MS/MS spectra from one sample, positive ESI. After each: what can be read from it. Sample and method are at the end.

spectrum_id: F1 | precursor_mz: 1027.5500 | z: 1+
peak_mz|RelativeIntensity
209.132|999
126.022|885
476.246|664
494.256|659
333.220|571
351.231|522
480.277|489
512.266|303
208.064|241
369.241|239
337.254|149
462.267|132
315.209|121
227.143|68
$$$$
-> Formula: undetermined. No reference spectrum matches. tR 219 s.

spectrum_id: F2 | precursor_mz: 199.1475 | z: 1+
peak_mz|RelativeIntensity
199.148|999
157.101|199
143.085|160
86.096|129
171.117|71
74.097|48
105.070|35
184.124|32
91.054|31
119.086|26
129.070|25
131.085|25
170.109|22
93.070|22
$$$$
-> Losses from the precursor: C2H4 to 171.117, C3H6 to 157.101, C4H8 to 143.085, C5H8 to 131.085. Low-mass fragments fit 171.117 C13H15+, 157.101 C12H13+, 143.085 C11H11+, 131.085 C10H11+, 129.070 C10H9+, 119.086 C9H11+, 105.070 C8H9+, 93.070 C7H9+, 91.054 C7H7+. Possible markers: 91.054 (benzyl or tropylium). Formula: undetermined. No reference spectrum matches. tR 219 s.

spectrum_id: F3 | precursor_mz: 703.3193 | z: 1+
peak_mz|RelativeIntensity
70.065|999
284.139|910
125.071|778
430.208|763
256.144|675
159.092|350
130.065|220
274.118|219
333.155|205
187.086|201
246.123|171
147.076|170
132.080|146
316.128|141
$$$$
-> Likely NC(=O)CCC(NC(=O)C(Cc1c[nH]c2ccccc12)NC(=O)C1CCCN1C(=O)C(Cc1c[nH]c2ccccc12)NC(=O)C(N)CO)C(=O)O or a close isomer (C35H42N8O8, [M+H]+). tR 223 s.
Structure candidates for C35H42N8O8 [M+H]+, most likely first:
NC(=O)CCC(NC(=O)C(Cc1c[nH]c2ccccc12)NC(=O)C1CCCN1C(=O)C(Cc1c[nH]c2ccccc12)NC(=O)C(N)CO)C(=O)O: 75%
not listed: 25%
Peak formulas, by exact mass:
70.065: C4H8N+
125.071: C6H9N2O+
130.065: C9H8N+
132.080: C9H10N+
147.076: C5H11N2O3+
159.092: C10H11N2+
187.086: C11H11N2O+
246.123: C13H16N3O2+
256.144: C15H18N3O+
274.118: C14H16N3O3+
284.139: C16H18N3O2+
316.128: C16H18N3O4+
430.208: C21H28N5O5+

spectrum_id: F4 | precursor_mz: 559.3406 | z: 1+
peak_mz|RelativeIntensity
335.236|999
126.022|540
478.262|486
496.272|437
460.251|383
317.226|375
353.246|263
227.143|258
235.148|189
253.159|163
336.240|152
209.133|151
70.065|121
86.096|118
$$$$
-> Low-mass fragments fit 86.096 C5H12N+, 70.065 C4H8N+. Tentative formulas, best first: C28H51N2O7S+ (score 0.17, explains 91%). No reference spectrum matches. tR 224 s.

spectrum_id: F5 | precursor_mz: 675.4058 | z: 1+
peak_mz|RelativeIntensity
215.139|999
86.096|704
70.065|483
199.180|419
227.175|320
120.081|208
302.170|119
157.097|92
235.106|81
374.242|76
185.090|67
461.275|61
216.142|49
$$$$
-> Low-mass fragments fit 157.097 C7H13N2O2+, 120.081 C8H10N+, 86.096 C5H12N+, 70.065 C4H8N+. Possible markers: 120.081 (phenylalanine immonium), 86.096 (leucine or isoleucine immonium), 70.065 (proline immonium). Formula: undetermined. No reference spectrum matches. tR 225 s.

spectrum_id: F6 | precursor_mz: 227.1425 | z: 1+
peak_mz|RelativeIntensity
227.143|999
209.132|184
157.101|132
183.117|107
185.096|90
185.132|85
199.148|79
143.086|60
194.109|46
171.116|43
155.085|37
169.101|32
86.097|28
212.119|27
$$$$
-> Losses from the precursor: H2O to 209.132, CO to 199.148, C2H2O to 185.132, C3H6 to 185.096. Low-mass fragments fit 171.116 C13H15+, 169.101 C13H13+, 157.101 C12H13+, 155.085 C12H11+, 143.086 C11H11+. Formula: undetermined. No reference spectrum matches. tR 225 s.

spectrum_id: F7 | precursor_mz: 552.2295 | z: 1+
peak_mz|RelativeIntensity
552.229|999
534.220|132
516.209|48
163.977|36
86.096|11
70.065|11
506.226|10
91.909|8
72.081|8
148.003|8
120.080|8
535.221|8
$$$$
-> Losses from the precursor: H2O to 534.220, 2 H2O to 516.209. Low-mass fragments fit 120.080 C8H10N+, 86.096 C5H12N+, 72.081 C4H10N+, 70.065 C4H8N+. Formula: undetermined. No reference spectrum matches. tR 226 s.

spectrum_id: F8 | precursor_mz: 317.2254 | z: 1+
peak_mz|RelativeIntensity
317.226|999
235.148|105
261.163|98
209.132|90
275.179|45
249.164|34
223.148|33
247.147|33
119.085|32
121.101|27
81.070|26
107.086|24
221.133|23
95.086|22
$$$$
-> Ion formula probably C24H29+. tR 226 s.
Peak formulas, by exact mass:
81.070: C6H9+
95.086: C7H11+
107.086: C8H11+
119.085: C9H11+ loss of C15H18
121.101: C9H13+ loss of C15H16
209.132: C16H17+ loss of C8H12
221.133: C17H17+ loss of C7H12
223.148: C17H19+ loss of C7H10
235.148: C18H19+ loss of C6H10
247.147: C19H19+ loss of C5H10
249.164: C19H21+ loss of C5H8
261.163: C20H21+ loss of C4H8
275.179: C21H23+ loss of C3H6
317.226: C24H29+ precursor

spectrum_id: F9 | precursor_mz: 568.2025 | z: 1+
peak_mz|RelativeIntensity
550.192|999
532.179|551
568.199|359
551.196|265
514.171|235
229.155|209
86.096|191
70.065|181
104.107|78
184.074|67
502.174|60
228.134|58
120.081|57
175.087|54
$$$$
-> Losses from the precursor: H2O to 550.192, 3 H2O to 514.171. Low-mass fragments fit 120.081 C8H10N+, 104.107 C5H14NO+, 86.096 C5H12N+, 70.065 C4H8N+. Possible markers: 70.065 (proline immonium). Formula: undetermined. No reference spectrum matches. tR 227 s.

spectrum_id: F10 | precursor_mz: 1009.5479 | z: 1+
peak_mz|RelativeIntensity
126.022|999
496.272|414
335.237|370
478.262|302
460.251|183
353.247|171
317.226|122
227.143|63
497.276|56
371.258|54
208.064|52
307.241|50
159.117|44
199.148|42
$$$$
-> Ion formula probably C52H85N2O13S2+. Another ion of the same compound would help confirm this. tR 227 s.
Peak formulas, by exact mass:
126.022: C2H8NO3S+
159.117: C12H15+
199.148: C15H19+
208.064: C7H14NO4S+
227.143: C16H19O+
371.258: C24H35O3+
460.251: C26H38NO4S+
478.262: C26H40NO5S+
496.272: C26H42NO6S+

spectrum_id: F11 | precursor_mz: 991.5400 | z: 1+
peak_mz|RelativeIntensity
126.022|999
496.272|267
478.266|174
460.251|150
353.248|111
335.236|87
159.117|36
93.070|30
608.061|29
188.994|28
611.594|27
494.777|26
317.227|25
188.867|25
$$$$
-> Ion formula probably C52H83N2O12S2+. tR 228 s.
Peak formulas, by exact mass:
126.022: C2H8NO3S+
353.248: C24H33O2+
460.251: C26H38NO4S+
496.272: C26H42NO6S+

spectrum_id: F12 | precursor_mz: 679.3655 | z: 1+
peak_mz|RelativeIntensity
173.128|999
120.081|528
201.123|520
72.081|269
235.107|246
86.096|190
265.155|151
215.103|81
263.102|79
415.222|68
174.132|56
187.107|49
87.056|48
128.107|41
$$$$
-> Low-mass fragments fit 173.128 C8H17N2O2+, 120.081 C8H10N+, 86.096 C5H12N+, 72.081 C4H10N+. Possible markers: 120.081 (phenylalanine immonium), 86.096 (leucine or isoleucine immonium). Tentative formulas, best first: C32H51N6O10+ (score 0.09, explains 92%). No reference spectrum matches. tR 228 s.

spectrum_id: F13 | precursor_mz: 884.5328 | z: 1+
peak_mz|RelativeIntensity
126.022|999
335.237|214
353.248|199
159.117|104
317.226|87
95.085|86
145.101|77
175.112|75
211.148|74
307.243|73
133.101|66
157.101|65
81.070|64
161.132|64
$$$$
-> Low-mass fragments fit 161.132 C12H17+, 159.117 C12H15+, 157.101 C12H13+, 145.101 C11H13+, 133.101 C10H13+, 95.085 C7H11+, 81.070 C6H9+. Formula: undetermined. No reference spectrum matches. tR 229 s.

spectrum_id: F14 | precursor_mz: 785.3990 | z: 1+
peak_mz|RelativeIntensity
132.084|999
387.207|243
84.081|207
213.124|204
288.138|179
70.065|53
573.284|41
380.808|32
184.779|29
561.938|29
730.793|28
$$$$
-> Ion C38H57N8O8S+, likely [M+H]+ of C38H56N8O8S; structure open. tR 230 s.
Structure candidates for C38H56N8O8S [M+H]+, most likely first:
CSCCC(C(=O)NC(CCC(N)=O)C(=O)NC(C(=O)NC(Cc1c[nH]c2ccccc12)C(=O)N1CCCC1C(=O)N1CCCC1C(=O)O)C(C)C)N(C)C (in silico): 10%
not listed: 90%
Peak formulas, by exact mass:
70.065: C4H8N+
84.081: C5H10N+
132.084: C6H14NS+

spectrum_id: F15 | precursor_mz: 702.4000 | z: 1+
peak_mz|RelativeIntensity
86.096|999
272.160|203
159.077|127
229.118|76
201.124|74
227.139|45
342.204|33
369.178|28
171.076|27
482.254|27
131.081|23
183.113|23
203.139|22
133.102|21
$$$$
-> Low-mass fragments fit 86.096 C5H12N+. Possible markers: 86.096 (leucine or isoleucine immonium). Formula: undetermined. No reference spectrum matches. tR 230 s.

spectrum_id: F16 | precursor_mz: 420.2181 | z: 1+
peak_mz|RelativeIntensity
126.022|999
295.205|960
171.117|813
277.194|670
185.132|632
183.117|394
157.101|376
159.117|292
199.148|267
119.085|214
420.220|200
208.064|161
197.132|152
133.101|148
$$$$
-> Low-mass fragments fit 171.117 C13H15+, 159.117 C12H15+, 157.101 C12H13+, 133.101 C10H13+, 119.085 C9H11+. Tentative formulas, best first: C23H34NO4S+ (score 0.21, explains 97%). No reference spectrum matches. tR 232 s.

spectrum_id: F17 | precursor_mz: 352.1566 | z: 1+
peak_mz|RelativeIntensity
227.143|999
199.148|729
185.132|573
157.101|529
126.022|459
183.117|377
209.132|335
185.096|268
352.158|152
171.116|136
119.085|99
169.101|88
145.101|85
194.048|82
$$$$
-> Ion formula probably C18H26NO4S+. tR 232 s.
Peak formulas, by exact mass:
119.085: C9H11+
126.022: C2H8NO3S+
145.101: C11H13+
157.101: C12H13+ loss of C6H13NO4S
169.101: C13H13+ loss of C5H13NO4S
171.116: C13H15+ loss of C5H11NO4S
183.117: C14H15+ loss of C4H11NO4S
185.096: C13H13O+ loss of C5H13NO3S
185.132: C14H17+ loss of C4H9NO4S
194.048: C6H12NO4S+ loss of C12H14
199.148: C15H19+ loss of C3H7NO4S
209.132: C16H17+ loss of C2H9NO4S
227.143: C16H19O+ loss of C2H7NO3S
352.158: C18H26NO4S+ precursor

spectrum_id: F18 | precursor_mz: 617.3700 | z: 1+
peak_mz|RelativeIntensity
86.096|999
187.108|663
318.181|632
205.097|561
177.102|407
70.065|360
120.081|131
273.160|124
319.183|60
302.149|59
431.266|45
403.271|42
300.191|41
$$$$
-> Low-mass fragments fit 120.081 C8H10N+, 86.096 C5H12N+, 70.065 C4H8N+. Possible markers: 86.096 (leucine or isoleucine immonium), 70.065 (proline immonium). Formula: undetermined. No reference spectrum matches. tR 233 s.

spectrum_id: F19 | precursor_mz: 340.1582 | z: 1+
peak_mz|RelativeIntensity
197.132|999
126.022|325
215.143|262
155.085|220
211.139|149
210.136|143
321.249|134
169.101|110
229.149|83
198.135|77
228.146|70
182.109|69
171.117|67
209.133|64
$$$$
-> Low-mass fragments fit 171.117 C13H15+, 169.101 C13H13+, 155.085 C12H11+. Tentative formulas, best first: C17H26NO4S+ (score 0.20, explains 81%). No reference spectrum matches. tR 233 s.

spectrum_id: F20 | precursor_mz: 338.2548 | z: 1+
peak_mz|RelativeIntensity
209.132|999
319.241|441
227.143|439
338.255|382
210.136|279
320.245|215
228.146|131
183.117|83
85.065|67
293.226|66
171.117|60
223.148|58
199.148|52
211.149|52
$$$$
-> Low-mass fragments fit 171.117 C13H15+, 85.065 C5H9O+. Formula: undetermined. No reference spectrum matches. tR 234 s.

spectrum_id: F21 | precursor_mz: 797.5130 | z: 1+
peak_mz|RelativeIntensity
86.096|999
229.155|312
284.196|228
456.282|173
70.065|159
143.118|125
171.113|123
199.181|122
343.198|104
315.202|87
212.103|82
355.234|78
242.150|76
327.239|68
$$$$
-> Low-mass fragments fit 171.113 C8H15N2O2+, 143.118 C7H15N2O+, 86.096 C5H12N+, 70.065 C4H8N+. Possible markers: 86.096 (leucine or isoleucine immonium), 70.065 (proline immonium). Formula: undetermined. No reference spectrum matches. tR 236 s.

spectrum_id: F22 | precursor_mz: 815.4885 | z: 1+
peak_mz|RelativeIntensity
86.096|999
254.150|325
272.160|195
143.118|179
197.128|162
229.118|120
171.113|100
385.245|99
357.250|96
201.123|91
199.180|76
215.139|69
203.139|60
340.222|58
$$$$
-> Ion formula probably C37H67N8O12+. tR 237 s.
Peak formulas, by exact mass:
86.096: C5H12N+
143.118: C7H15N2O+
171.113: C8H15N2O2+
197.128: C10H17N2O2+
199.180: C11H23N2O+
201.123: C9H17N2O3+
203.139: C9H19N2O3+
215.139: C10H19N2O3+
229.118: C10H17N2O4+
254.150: C12H20N3O3+
272.160: C12H22N3O4+
340.222: C17H30N3O4+

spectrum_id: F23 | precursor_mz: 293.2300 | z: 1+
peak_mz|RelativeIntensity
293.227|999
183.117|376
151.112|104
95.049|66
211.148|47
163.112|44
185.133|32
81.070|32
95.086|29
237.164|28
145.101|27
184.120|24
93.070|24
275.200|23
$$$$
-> Low-mass fragments fit 95.086 C7H11+, 93.070 C7H9+, 81.070 C6H9+. Formula: undetermined. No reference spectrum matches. tR 238 s.

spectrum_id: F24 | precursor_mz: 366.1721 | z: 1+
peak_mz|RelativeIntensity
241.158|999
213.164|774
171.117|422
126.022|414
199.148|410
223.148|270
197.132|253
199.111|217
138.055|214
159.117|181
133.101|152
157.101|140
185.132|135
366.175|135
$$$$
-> Tentative formulas, best first: C19H28NO4S+ (score 0.60, explains 94%). Top candidate: [M+H]+ of C19H27NO4S. Assuming C19H28NO4S+: fragments: 241.158 C17H21O+, 223.148 C17H19+, 213.164 C16H21+, 199.148 C15H19+, 199.111 C14H15O+, 197.132 C15H17+, 185.132 C14H17+, 171.117 C13H15+, 159.117 C12H15+, 157.101 C12H13+, 138.055 C7H8NO2+, 133.101 C10H13+, 126.022 C2H8NO3S+. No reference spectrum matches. tR 238 s.

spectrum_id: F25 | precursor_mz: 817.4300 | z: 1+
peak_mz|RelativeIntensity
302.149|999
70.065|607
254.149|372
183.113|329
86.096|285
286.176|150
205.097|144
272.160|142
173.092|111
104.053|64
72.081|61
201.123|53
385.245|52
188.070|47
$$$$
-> Ion formula probably C35H61N8O14+. The call may need more than this one scan. tR 238 s.
Peak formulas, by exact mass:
70.065: C4H8N+
72.081: C4H10N+
86.096: C5H12N+
173.092: C7H13N2O3+
183.113: C9H15N2O2+
188.070: C11H10NO2+
201.123: C9H17N2O3+
205.097: C11H13N2O2+
254.149: C12H20N3O3+
272.160: C12H22N3O4+
286.176: C13H24N3O4+
302.149: C16H20N3O3+

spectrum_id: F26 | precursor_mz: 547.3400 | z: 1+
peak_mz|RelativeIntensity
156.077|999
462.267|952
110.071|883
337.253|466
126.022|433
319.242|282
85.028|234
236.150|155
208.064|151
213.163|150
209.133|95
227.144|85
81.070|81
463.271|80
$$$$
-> Ion formula probably C27H51N2O7S+. tR 243 s.
Peak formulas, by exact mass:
81.070: C6H9+
85.028: C4H5O2+
126.022: C2H8NO3S+
208.064: C7H14NO4S+
209.133: C16H17+
213.163: C16H21+
236.150: C10H22NO5+
462.267: C26H40NO4S+ loss of CH11NO3

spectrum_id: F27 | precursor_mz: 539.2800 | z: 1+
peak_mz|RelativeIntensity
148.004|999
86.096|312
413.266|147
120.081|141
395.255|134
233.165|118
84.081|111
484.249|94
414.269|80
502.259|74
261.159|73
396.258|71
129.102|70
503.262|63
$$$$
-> Ion formula probably C22H40N6NaO8+. The call may need more than this one scan. tR 244 s.
Peak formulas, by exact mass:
84.081: C5H10N+
86.096: C5H12N+
120.081: C8H10N+
129.102: C6H13N2O+
233.165: C14H21N2O+
261.159: C15H21N2O2+
414.269: C17H37N5NaO5+ loss of C5H3NO3

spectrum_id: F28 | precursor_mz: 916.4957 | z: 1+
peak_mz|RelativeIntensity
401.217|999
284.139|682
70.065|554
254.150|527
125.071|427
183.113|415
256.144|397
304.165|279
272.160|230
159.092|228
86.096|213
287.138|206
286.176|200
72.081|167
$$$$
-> Low-mass fragments fit 159.092 C10H11N2+, 125.071 C6H9N2O+, 86.096 C5H12N+, 72.081 C4H10N+, 70.065 C4H8N+. Possible markers: 159.092 (tryptophan immonium), 86.096 (leucine or isoleucine immonium), 70.065 (proline immonium). Formula: undetermined. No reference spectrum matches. tR 246 s.

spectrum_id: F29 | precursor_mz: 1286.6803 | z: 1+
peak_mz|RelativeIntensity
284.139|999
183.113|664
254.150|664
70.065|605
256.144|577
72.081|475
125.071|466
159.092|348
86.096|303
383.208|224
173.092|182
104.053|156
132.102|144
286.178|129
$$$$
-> Low-mass fragments fit 173.092 C7H13N2O3+, 159.092 C10H11N2+, 132.102 C6H14NO2+, 125.071 C6H9N2O+, 86.096 C5H12N+, 72.081 C4H10N+, 70.065 C4H8N+. Possible markers: 159.092 (tryptophan immonium), 86.096 (leucine or isoleucine immonium), 70.065 (proline immonium). Formula: undetermined. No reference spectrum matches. tR 249 s.

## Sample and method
Source: Mus musculus
Mass spectrometer: Q Exactive
Preparation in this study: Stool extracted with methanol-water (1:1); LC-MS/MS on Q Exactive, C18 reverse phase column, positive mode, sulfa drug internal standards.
Strain: C57BL/6N
Method: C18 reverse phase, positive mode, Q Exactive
Material: stool
Sleep: sleep deprivation
Latitude and longitude as deposited: 42.06 N, 87.67 W
Treatment: MV
Extract: methanol-water (1:1)
Time: necropsy
Project: ONR Primary - Stool
Tags: sleep, GNPS, ONR, Stool, Metabolomics
Repository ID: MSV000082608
